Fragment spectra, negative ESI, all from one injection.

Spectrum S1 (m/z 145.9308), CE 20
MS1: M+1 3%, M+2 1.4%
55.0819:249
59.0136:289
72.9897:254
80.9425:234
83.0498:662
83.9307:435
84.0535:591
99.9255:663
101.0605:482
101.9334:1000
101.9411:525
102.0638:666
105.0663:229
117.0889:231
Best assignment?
Reads as inorganic or metal-containing ion. This scan alone may not settle the call. RT = 9.5 min

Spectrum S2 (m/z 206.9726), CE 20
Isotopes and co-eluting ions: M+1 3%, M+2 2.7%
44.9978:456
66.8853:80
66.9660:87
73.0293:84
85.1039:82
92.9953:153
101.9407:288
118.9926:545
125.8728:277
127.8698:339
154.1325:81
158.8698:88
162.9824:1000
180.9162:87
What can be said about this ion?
Reads as inorganic or metal-containing ion. RT = 9.5 min

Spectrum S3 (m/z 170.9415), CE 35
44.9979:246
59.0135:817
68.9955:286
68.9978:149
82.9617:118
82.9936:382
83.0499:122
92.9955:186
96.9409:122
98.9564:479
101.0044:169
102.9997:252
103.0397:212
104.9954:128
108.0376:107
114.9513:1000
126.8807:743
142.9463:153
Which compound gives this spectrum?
Reads as inorganic or metal-containing ion. This scan alone may not settle the call. The spectrum may be mixed. RT = 9.5 min

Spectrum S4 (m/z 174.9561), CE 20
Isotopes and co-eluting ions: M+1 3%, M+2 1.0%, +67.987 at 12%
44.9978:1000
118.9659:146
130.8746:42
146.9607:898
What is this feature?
Reads as inorganic or metal-containing ion. RT = 9.5 min

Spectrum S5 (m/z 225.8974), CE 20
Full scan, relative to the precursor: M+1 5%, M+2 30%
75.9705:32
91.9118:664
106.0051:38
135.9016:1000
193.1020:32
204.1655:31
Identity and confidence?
Reads as inorganic or metal-containing ion. This scan alone may not settle the call. RT = 9.5 min

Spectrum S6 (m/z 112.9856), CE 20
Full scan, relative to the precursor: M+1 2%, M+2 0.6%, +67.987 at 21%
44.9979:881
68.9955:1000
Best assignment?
Likely Trifluoroacetic acid, O=C(O)C(F)(F)F (C2HF3O2, [M-H]-). Likely class: Carboxylic acids and derivatives. RT = 9.5 min.
Structure candidates for C2HF3O2 [M-H]-, most likely first: Trifluoroacetic acid, O=C(O)C(F)(F)F, p=81%; none of these, p=19%
Peak assignments: 68.9955 CF3-

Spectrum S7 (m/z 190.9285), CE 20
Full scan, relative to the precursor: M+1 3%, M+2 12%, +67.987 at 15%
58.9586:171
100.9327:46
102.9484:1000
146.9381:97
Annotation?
Reads as inorganic or metal-containing ion. RT = 9.5 min

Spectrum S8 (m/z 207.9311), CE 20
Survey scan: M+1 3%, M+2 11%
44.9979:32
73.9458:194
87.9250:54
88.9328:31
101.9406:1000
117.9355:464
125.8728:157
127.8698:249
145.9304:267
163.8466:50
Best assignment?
Reads as inorganic or metal-containing ion. RT = 9.6 min

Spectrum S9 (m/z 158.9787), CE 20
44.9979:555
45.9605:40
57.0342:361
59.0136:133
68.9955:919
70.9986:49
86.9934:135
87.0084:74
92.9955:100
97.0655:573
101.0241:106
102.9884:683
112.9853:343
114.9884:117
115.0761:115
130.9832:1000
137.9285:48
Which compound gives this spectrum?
Likely magnesium adduct ion: MgC4H2NO3Na-. The spectrum may be mixed. RT = 9.6 min

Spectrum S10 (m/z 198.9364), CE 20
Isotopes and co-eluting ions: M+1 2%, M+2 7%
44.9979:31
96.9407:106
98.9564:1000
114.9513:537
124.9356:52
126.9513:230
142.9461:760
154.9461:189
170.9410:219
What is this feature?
Reads as inorganic or metal-containing ion. RT = 9.6 min

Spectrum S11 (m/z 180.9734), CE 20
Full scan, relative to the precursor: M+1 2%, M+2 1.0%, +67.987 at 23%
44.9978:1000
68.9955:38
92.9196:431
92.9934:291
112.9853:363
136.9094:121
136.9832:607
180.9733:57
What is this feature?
Reads as inorganic or metal-containing ion. RT = 9.6 min

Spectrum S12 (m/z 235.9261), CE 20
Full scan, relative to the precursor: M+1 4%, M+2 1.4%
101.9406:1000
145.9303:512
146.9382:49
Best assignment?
Reads as inorganic or metal-containing ion. RT = 9.6 min

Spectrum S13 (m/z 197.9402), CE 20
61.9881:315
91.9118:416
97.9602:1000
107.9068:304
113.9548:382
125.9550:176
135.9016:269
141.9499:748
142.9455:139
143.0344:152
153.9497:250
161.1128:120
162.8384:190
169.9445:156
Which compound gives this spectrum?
Reads as inorganic or metal-containing ion. RT = 9.6 min

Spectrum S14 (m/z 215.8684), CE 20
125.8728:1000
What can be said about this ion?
Reads as inorganic or metal-containing ion. This scan alone may not settle the call. RT = 9.6 min

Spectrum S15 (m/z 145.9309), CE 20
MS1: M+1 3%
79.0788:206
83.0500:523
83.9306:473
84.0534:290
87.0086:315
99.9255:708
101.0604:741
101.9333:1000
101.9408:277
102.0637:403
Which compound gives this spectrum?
Reads as inorganic or metal-containing ion. This scan alone may not settle the call. RT = 9.6 min

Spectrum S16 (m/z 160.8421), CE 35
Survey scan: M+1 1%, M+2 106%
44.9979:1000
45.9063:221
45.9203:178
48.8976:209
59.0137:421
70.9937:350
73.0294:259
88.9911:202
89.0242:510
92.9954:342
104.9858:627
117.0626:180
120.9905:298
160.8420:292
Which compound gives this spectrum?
No annotation. RT = 9.6 min

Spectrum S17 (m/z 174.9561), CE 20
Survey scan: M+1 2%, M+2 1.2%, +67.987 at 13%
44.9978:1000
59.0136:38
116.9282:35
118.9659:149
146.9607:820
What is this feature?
Reads as inorganic or metal-containing ion. RT = 9.6 min

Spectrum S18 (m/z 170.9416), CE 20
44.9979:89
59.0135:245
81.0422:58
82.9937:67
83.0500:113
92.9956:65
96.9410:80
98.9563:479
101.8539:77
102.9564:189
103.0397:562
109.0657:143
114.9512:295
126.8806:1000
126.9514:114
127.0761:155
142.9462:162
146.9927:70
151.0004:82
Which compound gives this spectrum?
Reads as inorganic or metal-containing ion. The spectrum may be mixed. RT = 9.6 min

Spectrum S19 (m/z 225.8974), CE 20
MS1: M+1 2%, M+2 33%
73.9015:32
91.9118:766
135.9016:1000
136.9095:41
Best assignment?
Reads as inorganic or metal-containing ion. RT = 9.6 min

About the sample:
Sample origin: Homo sapiens
MS platform: Thermo Orbitrap Fusion Lumos Tribrid
Preparation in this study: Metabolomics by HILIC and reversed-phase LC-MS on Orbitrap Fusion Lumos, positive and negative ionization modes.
This injection: treatment: untreated control; material: CAR-T cells; health: leukemia, short-term responder to CD19 CAR T therapy; method: reversed-phase negative mode; outcome: Short term responders
Dataset: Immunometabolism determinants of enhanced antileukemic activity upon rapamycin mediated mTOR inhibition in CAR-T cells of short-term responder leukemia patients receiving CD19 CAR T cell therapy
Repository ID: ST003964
